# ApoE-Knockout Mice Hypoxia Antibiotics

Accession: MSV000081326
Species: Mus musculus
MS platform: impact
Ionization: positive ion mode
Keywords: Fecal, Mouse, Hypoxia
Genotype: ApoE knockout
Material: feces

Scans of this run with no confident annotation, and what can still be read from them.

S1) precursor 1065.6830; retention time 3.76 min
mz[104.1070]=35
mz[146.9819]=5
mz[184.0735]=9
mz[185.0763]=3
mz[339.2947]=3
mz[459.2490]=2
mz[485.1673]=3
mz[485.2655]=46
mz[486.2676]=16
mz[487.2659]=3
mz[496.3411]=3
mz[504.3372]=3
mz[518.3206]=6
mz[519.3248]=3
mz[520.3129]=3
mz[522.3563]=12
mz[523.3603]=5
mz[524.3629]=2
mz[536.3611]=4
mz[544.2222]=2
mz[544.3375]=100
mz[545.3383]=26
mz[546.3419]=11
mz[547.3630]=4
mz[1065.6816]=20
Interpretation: Composition C52H104N2NaO14P2+; not identified further. Some main peaks are unassigned, so the spectrum may be mixed.

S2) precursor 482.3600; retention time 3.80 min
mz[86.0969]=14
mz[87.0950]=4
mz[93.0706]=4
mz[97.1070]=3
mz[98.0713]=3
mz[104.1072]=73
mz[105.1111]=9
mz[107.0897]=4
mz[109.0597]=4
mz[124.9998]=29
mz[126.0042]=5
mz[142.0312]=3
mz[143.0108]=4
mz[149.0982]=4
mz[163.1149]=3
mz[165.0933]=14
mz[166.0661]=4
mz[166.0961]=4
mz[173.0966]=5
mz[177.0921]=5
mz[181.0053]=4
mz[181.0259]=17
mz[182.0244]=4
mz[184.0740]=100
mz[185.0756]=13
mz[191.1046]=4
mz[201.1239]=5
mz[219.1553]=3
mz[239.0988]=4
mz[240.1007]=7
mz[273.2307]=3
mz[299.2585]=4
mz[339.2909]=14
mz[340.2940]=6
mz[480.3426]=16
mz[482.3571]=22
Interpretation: Likely the lipid LPC O-16:0 (C24H52NO6P, [M+H]+). (p = 0.72).
Annotated peaks: 86.0969 = C5H12N+ | 104.1072 = C5H14NO+ | 124.9998 = C2H6O4P+ | 143.0108 = C2H8O5P+ | 173.0966 = C12H13O+ | 177.0921 = C11H13O2+ | 181.0259 = C5H10O5P+ | 184.0740 = C5H15NO4P+ | 240.1007 = C8H19NO5P+ | 299.2585 = C18H35O3+ (C6H18NO3P lost) | 339.2909 = C21H39O3+ (C3H14NO3P lost) | 482.3571 = precursor

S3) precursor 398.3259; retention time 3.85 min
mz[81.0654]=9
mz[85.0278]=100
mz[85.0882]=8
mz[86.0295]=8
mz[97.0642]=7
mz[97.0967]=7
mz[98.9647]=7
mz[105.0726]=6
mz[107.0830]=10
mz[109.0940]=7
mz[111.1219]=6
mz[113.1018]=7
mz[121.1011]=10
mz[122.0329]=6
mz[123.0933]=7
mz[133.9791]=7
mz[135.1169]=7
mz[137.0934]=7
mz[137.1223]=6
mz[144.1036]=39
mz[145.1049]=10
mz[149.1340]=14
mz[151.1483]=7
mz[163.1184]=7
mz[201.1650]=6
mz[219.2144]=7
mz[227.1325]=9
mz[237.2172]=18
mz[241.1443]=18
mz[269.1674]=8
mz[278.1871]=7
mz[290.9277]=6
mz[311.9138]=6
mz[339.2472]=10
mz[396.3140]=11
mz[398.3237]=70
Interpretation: Low-mass fragments fit 151.1483 C11H19+, 135.1169 C10H15+, 121.1011 C9H13+, 85.0278 C4H5O2+. No formula scored well. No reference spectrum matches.

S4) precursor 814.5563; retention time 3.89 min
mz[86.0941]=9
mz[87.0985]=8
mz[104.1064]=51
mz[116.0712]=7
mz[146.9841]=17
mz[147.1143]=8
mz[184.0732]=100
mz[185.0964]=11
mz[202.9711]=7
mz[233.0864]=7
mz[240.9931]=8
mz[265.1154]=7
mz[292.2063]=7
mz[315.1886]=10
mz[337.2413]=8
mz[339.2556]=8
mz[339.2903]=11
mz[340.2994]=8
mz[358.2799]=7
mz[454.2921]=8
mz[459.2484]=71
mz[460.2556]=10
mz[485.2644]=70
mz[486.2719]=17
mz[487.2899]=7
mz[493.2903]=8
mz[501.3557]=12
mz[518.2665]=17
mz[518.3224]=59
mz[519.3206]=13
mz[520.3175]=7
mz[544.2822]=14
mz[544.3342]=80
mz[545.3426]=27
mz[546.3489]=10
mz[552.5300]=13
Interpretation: Ion formula probably C44H81NO10P+. (p = 0.54).
Annotated peaks: 104.1064 = C5H14NO+ | 116.0712 = C5H10NO2+ | 146.9841 = C4H4O4P+ | 184.0732 = C5H15NO4P+ | 185.0964 = C13H13O+ | 292.2063 = C21H26N+ | 339.2903 = C21H39O3+ | 340.2994 = C24H38N+ | 454.2921 = C21H45NO7P+ | 485.2644 = C25H42O7P+ | 518.2665 = C25H43O9P+• | 544.2822 = C27H45O9P+• | 545.3426 = C25H54O10P+

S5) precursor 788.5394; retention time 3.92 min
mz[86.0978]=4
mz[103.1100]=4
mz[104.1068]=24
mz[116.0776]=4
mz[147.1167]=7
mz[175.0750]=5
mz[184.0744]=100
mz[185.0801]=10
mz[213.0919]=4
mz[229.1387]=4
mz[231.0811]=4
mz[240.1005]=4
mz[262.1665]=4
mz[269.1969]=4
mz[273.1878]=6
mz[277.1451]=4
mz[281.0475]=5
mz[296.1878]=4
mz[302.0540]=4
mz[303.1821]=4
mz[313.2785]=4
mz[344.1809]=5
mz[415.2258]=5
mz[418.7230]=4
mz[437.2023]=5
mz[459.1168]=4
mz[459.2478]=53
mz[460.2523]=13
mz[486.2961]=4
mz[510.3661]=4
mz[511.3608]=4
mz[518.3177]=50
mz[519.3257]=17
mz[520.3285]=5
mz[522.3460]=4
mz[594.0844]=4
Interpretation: Ion formula probably C42H79NO10P+. This spectrum alone may not be enough to confirm it.

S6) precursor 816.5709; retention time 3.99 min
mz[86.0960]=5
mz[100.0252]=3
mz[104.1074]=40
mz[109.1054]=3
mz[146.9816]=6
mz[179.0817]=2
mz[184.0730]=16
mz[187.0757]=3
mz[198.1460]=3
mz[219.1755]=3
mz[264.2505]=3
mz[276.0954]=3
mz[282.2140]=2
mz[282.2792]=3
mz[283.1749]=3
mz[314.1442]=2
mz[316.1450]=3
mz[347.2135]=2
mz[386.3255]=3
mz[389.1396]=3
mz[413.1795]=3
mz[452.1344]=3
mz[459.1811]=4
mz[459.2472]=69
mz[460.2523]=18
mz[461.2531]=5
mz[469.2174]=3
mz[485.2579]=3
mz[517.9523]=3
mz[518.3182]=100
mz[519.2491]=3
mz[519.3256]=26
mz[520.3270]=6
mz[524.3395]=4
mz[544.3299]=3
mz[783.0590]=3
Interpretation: Low-mass fragments fit 104.1074 C5H14NO+, 86.0960 C5H12N+. No formula scored well. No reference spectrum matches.

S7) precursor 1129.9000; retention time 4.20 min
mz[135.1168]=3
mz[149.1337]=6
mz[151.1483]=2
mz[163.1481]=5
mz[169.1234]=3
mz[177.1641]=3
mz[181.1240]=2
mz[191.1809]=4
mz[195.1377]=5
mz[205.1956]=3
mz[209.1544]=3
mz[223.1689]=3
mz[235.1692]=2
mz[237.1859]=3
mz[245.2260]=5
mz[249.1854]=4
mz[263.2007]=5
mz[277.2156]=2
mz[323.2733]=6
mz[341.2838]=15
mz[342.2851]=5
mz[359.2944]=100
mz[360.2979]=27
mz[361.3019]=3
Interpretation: Low-mass fragments fit 163.1481 C12H19+, 149.1337 C11H17+. No formula scored well. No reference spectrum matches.

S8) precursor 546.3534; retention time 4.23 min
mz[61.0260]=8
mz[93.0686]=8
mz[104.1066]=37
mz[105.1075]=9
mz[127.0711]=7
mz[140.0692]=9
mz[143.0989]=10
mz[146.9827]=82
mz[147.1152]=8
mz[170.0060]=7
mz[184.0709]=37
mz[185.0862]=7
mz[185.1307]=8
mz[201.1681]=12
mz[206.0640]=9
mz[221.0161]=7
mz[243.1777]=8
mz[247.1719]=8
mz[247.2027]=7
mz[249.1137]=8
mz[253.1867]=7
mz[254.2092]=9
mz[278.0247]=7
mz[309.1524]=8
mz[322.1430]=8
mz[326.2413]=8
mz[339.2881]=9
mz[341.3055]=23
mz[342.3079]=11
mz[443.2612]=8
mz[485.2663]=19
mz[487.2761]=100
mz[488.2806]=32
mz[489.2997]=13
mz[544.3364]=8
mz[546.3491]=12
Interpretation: Ion formula probably C26H54NNaO7P+.

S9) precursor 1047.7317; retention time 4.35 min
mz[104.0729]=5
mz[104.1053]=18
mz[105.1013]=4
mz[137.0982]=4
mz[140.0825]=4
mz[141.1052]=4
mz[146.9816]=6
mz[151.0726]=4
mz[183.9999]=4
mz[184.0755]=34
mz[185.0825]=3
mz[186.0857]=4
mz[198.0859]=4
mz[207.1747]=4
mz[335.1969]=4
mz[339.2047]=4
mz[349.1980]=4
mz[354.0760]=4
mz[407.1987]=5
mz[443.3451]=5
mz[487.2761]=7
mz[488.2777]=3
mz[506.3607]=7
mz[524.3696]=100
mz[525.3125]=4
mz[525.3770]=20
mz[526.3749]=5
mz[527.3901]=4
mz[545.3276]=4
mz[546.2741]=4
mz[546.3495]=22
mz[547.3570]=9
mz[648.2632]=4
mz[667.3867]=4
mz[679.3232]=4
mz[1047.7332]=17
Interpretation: Composition C52H109N2O14P2+; not identified further. Another ion of the same compound would help confirm this. Some main peaks are unassigned, so the spectrum may be mixed.

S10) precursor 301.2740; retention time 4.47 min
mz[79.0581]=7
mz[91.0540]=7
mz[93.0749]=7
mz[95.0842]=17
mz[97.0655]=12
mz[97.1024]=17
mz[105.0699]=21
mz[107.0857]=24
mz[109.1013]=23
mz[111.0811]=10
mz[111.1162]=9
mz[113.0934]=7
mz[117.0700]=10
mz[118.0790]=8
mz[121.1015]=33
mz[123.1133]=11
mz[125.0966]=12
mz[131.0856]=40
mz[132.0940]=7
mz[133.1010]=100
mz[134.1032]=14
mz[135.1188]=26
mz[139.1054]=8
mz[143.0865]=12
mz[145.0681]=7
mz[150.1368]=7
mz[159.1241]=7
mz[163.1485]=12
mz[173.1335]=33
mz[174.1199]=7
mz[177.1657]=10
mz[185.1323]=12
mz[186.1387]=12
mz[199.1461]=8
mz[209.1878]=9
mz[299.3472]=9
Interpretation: Ion formula probably C18H37O3+. (p = 0.66).
Annotated peaks: 91.0540 = C7H7+ | 97.0655 = C6H9O+ | 105.0699 = C8H9+ (C10H28O3 lost) | 107.0857 = C8H11+ (C10H26O3 lost) | 109.1013 = C8H13+ (C10H24O3 lost) | 111.0811 = C7H11O+ (C11H26O2 lost) | 111.1162 = C8H15+ (C10H22O3 lost) | 121.1015 = C9H13+ (C9H24O3 lost) | 125.0966 = C8H13O+ (C10H24O2 lost) | 133.1010 = C10H13+ (C8H24O3 lost) | 163.1485 = C12H19+ (C6H18O3 lost)
Candidates for C18H36O3 [M+H]+, with the chance of each: methyl 9-hydroxyheptadecanoate, CCCCCCCCC(O)CCCCCCCC(=O)OC (0.05) | 16-hydroxy stearic acid, CCC(O)CCCCCCCCCCCCCCC(=O)O (0.05) | 7-hydroxyoctadecanoic acid, CCCCCCCCCCCC(O)CCCCCC(=O)O (0.04) | 9-hydroxy-octadecanoate, CCCCCCCCCC(O)CCCCCCCC(=O)O (0.04) | something else (0.82)

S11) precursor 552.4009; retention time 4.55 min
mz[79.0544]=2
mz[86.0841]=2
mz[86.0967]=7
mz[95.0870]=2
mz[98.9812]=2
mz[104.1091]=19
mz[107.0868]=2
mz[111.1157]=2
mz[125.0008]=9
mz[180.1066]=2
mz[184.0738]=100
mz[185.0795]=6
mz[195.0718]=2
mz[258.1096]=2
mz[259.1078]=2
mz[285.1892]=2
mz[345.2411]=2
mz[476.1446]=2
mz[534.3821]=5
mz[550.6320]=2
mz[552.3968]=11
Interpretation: A weak lead: LPC 20:0, C28H58NO7P, [M+H]+. A better scan would help confirm this. (p = 0.63).
Annotated peaks: 86.0967 = C5H12N+ | 125.0008 = C2H6O4P+ | 184.0738 = C5H15NO4P+ | 552.3968 = precursor

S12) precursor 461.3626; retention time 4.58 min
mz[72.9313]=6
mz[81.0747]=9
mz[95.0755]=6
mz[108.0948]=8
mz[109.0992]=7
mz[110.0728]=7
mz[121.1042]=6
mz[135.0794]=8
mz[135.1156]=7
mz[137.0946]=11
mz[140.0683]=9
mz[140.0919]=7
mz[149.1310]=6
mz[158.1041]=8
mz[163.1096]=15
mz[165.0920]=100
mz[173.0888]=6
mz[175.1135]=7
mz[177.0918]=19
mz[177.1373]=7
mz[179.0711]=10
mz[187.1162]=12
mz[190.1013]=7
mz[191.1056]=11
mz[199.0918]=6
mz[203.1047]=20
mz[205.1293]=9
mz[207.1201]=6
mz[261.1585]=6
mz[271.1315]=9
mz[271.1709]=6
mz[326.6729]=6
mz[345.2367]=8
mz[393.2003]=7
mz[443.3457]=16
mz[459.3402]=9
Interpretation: Ion formula probably C29H49O4+. Class: Prenol lipids. (p = 0.80).
Annotated peaks: 165.0920 = C10H13O2+ | 177.0918 = C11H13O2+ | 179.0711 = C10H11O3+
Candidates for C29H48O4 [M+H]+, with the chance of each: 13'-carboxy-alpha-tocopherol, Cc1c(C)c2c(c(C)c1O)CCC(C)(CCCC(C)CCCC(C)CCCC(C)C(=O)O)O2 (0.40) | something else (0.60)

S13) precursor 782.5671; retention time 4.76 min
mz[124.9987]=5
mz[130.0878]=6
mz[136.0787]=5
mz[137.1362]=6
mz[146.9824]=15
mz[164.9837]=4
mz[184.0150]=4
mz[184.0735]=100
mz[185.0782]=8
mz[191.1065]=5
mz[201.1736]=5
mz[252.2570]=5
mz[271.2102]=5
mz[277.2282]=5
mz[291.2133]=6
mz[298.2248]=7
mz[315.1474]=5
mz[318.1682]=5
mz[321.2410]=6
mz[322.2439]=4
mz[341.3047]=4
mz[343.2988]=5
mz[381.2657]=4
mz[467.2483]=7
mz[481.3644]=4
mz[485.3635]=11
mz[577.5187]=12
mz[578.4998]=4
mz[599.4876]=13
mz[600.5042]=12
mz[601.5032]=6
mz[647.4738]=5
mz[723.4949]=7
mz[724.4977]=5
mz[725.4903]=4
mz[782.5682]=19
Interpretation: Ion C44H81NO8P+, likely [M+H]+ of C44H80NO8P; structure open. Class: Glycerophospholipids. (p = 0.76).
Annotated peaks: 184.0735 = C5H15NO4P+ | 191.1065 = C12H15O2+ | 318.1682 = C11H29NO7P+ | 341.3047 = C21H41O3+ | 343.2988 = C24H39O+ | 481.3644 = C25H54O6P+ | 577.5187 = C37H69O4+ | 723.4949 = C41H72O8P+ (C3H9N lost) | 782.5682 = precursor

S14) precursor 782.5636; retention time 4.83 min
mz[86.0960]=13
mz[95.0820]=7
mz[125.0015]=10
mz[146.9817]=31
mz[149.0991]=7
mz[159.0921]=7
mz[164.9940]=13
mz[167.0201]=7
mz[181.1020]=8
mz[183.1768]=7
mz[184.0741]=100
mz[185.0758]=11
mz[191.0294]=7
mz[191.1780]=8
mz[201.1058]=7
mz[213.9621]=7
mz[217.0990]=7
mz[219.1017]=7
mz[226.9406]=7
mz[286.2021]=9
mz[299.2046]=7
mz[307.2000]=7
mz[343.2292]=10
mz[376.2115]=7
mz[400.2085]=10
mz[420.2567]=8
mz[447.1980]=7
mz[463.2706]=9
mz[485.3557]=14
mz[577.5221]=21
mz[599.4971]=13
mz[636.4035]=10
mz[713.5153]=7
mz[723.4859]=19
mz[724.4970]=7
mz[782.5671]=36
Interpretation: Ion formula probably C42H82NNaO8P+. Class: Glycerophospholipids. (p = 0.84).
Annotated peaks: 86.0960 = C5H12N+ | 146.9817 = C2H5NaO4P+ | 181.1020 = C14H13+ | 219.1017 = C13H15O3+ | 286.2021 = C15H28NO4+ | 343.2292 = C22H31O3+ | 577.5221 = C37H69O4+ | 713.5153 = C40H74O8P+ (C2H8NNa lost) | 782.5671 = precursor

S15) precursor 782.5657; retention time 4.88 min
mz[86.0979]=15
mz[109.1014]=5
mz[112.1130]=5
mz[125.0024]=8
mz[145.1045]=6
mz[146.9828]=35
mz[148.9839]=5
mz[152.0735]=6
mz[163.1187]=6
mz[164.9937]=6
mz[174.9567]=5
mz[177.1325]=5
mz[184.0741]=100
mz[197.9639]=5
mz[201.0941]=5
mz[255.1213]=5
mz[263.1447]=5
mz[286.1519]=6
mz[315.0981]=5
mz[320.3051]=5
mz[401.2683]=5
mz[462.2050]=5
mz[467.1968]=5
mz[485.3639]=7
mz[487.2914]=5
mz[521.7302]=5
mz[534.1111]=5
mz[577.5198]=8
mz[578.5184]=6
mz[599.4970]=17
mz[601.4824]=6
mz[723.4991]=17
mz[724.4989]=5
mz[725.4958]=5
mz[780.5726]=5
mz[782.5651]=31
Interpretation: Likely the lipid PC 36:4 (C44H80NO8P, [M+H]+). (p = 0.89).
Annotated peaks: 109.1014 = C8H13+ | 112.1130 = C7H14N+ | 184.0741 = C5H15NO4P+ | 263.1447 = C19H19O+ | 315.0981 = C14H20O6P+ | 577.5198 = C37H69O4+ | 578.5184 = C36H68NO4+ | 601.4824 = C38H65O5+ (C6H16NO3P lost) | 723.4991 = C41H72O8P+ (C3H9N lost) | 782.5651 = precursor

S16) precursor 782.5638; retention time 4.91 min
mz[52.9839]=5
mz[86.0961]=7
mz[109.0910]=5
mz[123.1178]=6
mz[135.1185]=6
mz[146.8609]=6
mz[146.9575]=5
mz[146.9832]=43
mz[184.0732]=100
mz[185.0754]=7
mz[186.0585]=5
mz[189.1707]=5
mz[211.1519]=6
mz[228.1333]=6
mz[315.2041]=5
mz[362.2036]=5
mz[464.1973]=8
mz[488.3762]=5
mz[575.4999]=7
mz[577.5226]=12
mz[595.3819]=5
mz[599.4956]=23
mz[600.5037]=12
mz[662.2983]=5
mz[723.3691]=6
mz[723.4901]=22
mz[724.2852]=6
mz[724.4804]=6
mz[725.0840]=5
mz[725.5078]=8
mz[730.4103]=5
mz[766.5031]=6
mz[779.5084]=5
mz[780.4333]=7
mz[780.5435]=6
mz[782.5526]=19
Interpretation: Ion formula probably C42H82NNaO8P+. Class: Glycerophospholipids. (p = 0.89).
Annotated peaks: 86.0961 = C5H12N+ | 123.1178 = C9H15+ | 575.4999 = C35H68NaO4+ | 725.5078 = C39H75NaO8P+ (C3H7N lost)
